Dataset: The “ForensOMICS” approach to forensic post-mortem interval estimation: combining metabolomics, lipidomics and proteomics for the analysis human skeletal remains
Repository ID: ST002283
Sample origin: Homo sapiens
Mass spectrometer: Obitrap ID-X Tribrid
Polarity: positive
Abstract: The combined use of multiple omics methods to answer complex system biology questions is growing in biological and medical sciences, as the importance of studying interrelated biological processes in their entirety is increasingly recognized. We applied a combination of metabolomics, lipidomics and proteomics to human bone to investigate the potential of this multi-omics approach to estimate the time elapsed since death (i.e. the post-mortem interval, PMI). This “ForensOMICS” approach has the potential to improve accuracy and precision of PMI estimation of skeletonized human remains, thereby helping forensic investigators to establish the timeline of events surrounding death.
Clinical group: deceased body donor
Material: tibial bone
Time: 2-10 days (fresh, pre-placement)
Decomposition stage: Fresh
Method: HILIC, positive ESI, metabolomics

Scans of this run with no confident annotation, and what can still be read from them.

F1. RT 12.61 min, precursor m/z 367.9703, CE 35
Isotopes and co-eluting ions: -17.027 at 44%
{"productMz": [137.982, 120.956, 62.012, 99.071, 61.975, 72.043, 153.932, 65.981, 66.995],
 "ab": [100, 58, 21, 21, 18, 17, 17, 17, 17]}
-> Reads as inorganic or metal-containing ion.

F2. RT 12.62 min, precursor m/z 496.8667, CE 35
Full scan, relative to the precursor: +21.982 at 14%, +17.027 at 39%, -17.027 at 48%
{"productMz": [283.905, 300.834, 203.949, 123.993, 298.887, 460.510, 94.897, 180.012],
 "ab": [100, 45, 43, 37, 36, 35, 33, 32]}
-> Reads as inorganic or metal-containing ion.

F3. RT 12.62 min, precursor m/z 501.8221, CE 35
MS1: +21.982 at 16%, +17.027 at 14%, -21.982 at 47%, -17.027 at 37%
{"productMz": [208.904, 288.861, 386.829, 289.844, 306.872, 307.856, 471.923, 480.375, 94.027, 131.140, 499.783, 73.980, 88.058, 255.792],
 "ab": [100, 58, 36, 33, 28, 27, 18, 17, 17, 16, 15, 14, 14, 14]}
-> Reads as inorganic or metal-containing ion.

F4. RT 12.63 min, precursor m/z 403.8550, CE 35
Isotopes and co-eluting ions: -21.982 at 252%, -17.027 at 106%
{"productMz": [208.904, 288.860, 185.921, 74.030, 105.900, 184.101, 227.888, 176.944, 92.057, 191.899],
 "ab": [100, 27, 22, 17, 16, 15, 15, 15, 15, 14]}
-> Reads as inorganic or metal-containing ion.

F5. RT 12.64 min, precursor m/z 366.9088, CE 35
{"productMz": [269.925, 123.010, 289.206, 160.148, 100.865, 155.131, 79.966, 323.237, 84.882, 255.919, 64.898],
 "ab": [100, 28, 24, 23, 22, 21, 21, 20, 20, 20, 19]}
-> Reads as inorganic or metal-containing ion. A better scan would help confirm this.

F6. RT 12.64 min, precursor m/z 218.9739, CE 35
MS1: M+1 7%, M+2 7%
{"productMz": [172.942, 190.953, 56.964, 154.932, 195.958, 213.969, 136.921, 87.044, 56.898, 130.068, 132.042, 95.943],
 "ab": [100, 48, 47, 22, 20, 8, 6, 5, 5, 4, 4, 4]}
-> Reads as inorganic or metal-containing ion.

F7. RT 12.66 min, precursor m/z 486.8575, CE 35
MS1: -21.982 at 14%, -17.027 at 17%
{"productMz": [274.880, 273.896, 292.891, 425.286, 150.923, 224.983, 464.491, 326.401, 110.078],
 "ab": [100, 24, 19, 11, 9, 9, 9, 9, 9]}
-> Reads as inorganic or metal-containing ion.

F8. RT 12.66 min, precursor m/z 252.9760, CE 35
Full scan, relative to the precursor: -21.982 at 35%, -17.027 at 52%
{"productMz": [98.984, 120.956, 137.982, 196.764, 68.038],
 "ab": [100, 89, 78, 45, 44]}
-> Reads as inorganic or metal-containing ion.

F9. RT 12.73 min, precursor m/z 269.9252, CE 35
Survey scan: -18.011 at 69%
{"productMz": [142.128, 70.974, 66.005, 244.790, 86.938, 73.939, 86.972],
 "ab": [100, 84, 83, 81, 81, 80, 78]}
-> Reads as inorganic or metal-containing ion.

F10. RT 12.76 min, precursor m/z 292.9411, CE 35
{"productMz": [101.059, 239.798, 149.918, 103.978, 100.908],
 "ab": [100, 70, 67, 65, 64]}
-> Reads as inorganic or metal-containing ion.

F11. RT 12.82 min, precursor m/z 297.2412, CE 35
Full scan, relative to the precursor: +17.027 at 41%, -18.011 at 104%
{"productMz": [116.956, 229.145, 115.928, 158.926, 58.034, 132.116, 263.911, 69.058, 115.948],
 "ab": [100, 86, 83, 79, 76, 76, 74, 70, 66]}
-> The ion is C18H33O3+. A better scan would help confirm this. Much of the strong signal is not assigned to this ion.

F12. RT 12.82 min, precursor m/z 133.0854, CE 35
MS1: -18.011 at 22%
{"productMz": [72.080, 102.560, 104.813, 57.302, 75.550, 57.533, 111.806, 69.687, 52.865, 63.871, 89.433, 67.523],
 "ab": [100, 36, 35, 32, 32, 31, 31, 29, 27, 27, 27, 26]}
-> The ion is C6H13O3+. A better scan would help confirm this. Much of the strong signal is not assigned to this ion.

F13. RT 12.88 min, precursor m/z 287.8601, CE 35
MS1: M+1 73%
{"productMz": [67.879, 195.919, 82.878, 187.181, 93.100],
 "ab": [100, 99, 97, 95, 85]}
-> Reads as inorganic or metal-containing ion.

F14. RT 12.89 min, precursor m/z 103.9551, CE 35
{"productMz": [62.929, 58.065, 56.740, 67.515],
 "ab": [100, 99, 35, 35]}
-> Reads as inorganic or metal-containing ion. A better scan would help confirm this.

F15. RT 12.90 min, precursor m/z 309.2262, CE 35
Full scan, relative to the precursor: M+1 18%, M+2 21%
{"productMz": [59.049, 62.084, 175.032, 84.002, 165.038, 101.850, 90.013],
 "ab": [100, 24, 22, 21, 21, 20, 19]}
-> The ion is C15H33O6+. A better scan would help confirm this. Much of the strong signal is not assigned to this ion.

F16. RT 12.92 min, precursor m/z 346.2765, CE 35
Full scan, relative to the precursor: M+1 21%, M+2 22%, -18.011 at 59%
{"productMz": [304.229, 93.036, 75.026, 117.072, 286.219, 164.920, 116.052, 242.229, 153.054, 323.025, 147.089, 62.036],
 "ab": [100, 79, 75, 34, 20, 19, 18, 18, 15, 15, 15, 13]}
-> Formula candidates: C19H40NO2S+ (69% of fragment height). Precursor loses C3H6 to 304.229.

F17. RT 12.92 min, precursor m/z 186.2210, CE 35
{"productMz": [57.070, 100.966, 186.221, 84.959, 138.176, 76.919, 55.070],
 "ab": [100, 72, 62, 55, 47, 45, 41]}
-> The ion is C12H28N+. Much of the strong signal is not assigned to this ion.

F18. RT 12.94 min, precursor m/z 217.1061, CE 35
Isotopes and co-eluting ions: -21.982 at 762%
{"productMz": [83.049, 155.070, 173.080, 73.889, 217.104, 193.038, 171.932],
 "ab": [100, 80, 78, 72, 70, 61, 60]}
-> Tentative composition C10H17O5+. A better scan would help confirm this.
Chance of each structure for C10H16O5 [M+H]+: 0.30 Lactone G (AA-DEG), O=C1CCCCC(=O)OCCOCCO1; 0.70 none of these

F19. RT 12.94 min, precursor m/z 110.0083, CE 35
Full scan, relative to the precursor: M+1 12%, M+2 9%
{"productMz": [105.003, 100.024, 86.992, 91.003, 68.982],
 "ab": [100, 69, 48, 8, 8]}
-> Probably not a sample metabolite as such: magnesium adduct ion, MgC3H4NO2+.

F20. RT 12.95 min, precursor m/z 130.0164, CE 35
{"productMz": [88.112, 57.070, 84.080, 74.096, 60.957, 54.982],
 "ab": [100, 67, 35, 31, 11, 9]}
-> Unknown. The spectrum may be mixed.

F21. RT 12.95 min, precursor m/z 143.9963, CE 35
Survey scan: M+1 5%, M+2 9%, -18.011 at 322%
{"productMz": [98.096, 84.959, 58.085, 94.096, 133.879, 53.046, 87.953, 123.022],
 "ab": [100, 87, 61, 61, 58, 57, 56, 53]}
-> Reads as inorganic or metal-containing ion. A better scan would help confirm this.

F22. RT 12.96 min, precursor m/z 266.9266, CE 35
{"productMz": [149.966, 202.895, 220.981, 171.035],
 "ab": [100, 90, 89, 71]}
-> Reads as inorganic or metal-containing ion.
